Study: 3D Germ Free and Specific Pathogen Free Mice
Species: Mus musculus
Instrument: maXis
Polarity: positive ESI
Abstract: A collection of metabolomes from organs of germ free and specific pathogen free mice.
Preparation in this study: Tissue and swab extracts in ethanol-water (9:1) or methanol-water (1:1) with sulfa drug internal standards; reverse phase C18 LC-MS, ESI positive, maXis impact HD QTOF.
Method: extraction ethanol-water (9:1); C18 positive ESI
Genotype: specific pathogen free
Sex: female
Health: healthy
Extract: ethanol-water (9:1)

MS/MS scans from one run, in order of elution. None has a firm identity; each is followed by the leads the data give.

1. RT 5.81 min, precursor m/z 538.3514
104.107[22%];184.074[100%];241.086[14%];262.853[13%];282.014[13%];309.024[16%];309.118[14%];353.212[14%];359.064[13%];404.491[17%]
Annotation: C26H53NO8P+; most likely C26H52NO8P as [M+H]+. No structure assigned.

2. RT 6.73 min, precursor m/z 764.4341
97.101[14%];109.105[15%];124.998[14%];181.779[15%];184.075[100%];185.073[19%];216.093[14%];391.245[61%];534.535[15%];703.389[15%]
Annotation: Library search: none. No confident formula. By mass alone: 97.101 C7H13+.

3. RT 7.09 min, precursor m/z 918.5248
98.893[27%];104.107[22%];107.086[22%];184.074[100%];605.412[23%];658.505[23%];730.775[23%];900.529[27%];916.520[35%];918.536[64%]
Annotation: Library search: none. No confident formula. By mass alone: 107.086 C8H11+, 104.107 C5H14NO+.

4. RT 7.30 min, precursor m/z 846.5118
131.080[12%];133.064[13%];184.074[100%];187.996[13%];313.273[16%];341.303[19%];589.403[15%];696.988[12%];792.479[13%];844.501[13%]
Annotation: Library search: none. No confident formula. Neutral losses: 3 H2O to 792.479.

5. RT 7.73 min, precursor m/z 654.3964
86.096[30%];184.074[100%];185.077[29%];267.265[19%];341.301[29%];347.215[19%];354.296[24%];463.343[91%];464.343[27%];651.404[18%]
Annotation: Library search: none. No confident formula. By mass alone: 86.096 C5H12N+.

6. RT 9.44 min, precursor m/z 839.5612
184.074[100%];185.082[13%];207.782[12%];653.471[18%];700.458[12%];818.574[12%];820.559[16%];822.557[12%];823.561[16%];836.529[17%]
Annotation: Tentative composition C46H81NO10P+. The selected precursor is its M+1 isotope peak. (p = 0.57)
